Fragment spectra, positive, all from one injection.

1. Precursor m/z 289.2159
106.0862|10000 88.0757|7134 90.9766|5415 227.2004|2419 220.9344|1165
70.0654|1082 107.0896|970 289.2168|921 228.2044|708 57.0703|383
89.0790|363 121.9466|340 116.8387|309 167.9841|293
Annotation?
Small ions: 88.0757 C4H10NO+, 70.0654 C4H8N+. Eluted at 5.5 min.

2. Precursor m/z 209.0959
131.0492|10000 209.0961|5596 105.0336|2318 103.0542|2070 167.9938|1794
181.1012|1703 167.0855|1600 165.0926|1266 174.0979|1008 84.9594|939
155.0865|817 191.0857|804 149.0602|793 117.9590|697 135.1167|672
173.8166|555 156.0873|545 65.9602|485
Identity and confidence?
[M+H]+ of C15H12O; best candidate, uncertain: Chalcone, O=C(C=Cc1ccccc1)c1ccccc1. The call may need more than this one scan. Eluted at 5.8 min.
Candidates for C15H12O [M+H]+, with the chance of each: 70% Chalcone, O=C(C=Cc1ccccc1)c1ccccc1 | 30% not listed
Annotated peaks: 103.0542 C8H7+ | 105.0336 C7H5O+ | 131.0492 C9H7O+ (C6H6 lost) | 167.0855 C13H11+ (C2H2O lost) | 181.1012 C14H13+ (CO lost) | 191.0857 C15H11+ (H2O lost) | 209.0961 C15H13O+ precursor

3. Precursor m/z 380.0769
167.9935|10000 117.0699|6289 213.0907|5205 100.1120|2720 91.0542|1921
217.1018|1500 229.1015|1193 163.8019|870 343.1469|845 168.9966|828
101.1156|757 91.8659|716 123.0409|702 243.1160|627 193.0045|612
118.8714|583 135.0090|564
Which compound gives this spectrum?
Small ions: 117.0699 C9H9+, 100.1120 C6H14N+, 91.0542 C7H7+. Often a marker: 91.0542 (benzyl or tropylium); isomers are possible. Eluted at 5.9 min.

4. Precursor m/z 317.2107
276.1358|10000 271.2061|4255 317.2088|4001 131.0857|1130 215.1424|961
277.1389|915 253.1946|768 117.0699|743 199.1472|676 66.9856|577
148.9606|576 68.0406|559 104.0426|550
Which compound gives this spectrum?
Likely formula C20H28O3 ([M+H]+, ion C20H29O3+). Eluted at 5.4 min.

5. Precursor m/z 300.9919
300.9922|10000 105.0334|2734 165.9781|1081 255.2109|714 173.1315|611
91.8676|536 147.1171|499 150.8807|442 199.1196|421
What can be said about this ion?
Ranked ion formulas (unconfirmed): C10H6FN2O6S+, score 0.25. Eluted at 5.5 min.

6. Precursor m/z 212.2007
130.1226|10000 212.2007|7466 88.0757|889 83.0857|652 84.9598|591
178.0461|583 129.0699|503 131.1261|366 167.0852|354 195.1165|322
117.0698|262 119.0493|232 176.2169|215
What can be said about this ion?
Best ion formula, uncertain: C13H26NO+. The call may need more than this one scan. Eluted at 5.5 min.
Candidates for C13H25NO [M+H]+, with the chance of each: 31% N-cyclohexylheptanamide, CCCCCCC(=O)NC1CCCCC1 | 69% not listed
Annotated peaks: 83.0857 C6H11+ | 88.0757 C4H10NO+ | 130.1226 C7H16NO+ (C6H10 lost) | 212.2007 C13H26NO+ precursor

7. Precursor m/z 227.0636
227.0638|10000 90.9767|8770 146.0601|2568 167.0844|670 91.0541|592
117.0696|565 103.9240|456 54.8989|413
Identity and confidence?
Unassigned. Eluted at 5.4 min.

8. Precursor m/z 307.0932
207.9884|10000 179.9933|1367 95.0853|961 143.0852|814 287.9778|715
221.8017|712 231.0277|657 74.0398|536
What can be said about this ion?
Best ion formula, uncertain: C15H19N2OS2+. Eluted at 5.5 min.
Candidates for C15H18N2OS2 [M+H]+, with the chance of each: 46% 2-(1,3-benzothiazol-2-ylsulfanyl)-N-cyclohexylacetamide, O=C(CSc1nc2ccccc2s1)NC1CCCCC1 | 54% not listed
Annotated peaks: 95.0853 C7H11+ | 143.0852 C11H11+ | 179.9933 C8H6NS2+ | 207.9884 C9H6NOS2+ (C6H13N lost)

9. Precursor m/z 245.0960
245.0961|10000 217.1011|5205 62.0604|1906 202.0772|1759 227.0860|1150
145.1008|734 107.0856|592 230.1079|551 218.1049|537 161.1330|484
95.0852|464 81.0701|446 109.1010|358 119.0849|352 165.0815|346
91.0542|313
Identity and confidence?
Likely formula C18H12O ([M+H]+, ion C18H13O+). Eluted at 5.7 min.
Annotated peaks: 91.0542 C7H7+ | 202.0772 C16H10+• | 217.1011 C17H13+ (CO lost) | 227.0860 C18H11+ (H2O lost) | 245.0961 C18H13O+ precursor

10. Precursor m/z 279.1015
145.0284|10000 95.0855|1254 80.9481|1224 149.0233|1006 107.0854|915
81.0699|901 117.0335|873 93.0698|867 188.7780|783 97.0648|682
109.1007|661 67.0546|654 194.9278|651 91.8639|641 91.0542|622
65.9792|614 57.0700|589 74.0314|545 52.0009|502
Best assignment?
Best ion formula, uncertain: C18H15O3+. Eluted at 5.7 min.
Annotated peaks: 67.0546 C5H7+ | 81.0699 C6H9+ | 91.0542 C7H7+ | 93.0698 C7H9+ | 97.0648 C6H9O+ | 117.0335 C8H5O+ | 145.0284 C9H5O2+ | 149.0233 C8H5O3+

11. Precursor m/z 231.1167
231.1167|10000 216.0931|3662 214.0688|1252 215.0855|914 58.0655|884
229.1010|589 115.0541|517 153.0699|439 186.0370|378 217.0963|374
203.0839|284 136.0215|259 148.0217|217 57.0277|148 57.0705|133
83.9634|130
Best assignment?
Ion formula C18H15+; adduct and structure open. A better scan would help confirm this. Eluted at 5.5 min.
Annotated peaks: 115.0541 C9H7+ | 153.0699 C12H9+ (C6H6 lost) | 215.0855 C17H11+ (CH4 lost) | 216.0931 C17H12+• | 231.1167 C18H15+ precursor

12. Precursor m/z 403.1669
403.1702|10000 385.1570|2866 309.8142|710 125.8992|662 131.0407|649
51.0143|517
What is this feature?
Ranked ion formulas (unconfirmed): C23H28ClO4+, score 0.28. Mass differences fit H2O to 385.1570. Eluted at 6.0 min.

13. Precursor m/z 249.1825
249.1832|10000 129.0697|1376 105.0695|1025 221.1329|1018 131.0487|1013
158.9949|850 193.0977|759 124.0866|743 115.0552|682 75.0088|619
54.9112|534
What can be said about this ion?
Best ion formula, uncertain: C14H26NaO2+. This ion alone may not settle the call. Eluted at 5.5 min.

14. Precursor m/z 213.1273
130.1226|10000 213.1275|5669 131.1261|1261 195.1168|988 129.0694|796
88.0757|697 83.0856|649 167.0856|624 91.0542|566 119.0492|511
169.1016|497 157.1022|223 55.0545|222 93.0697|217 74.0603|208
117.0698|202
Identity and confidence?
Small ions: 167.0856 C13H11+, 129.0694 C10H9+, 91.0542 C7H7+. Eluted at 5.4 min.

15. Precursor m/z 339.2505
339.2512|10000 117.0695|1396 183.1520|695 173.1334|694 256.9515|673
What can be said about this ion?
Best ion formula, uncertain: C18H36NaO4+. Eluted at 5.8 min.
Candidates for C18H36O4 [M+Na]+, with the chance of each: 11% 9,10-Dihydroxystearic acid, CCCCCCCCC(O)C(O)CCCCCCCC(=O)O | 89% not listed
Annotated peaks: 117.0695 C9H9+ | 173.1334 C13H17+ | 339.2512 C18H36NaO4+ precursor

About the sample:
Organism: Marinobacter
Acquired on: Q Exactive
Preparation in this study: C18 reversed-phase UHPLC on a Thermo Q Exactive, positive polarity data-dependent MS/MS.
Study design: Small molecules were examined in the inhibitory zone of Marinobacter cultures. Cultures appear to be grown with and without 3 mM iron, with A and B series replicates, and compared by LC-MS/MS.
Title: Bacterial inhibitory zone exp 20190118
MassIVE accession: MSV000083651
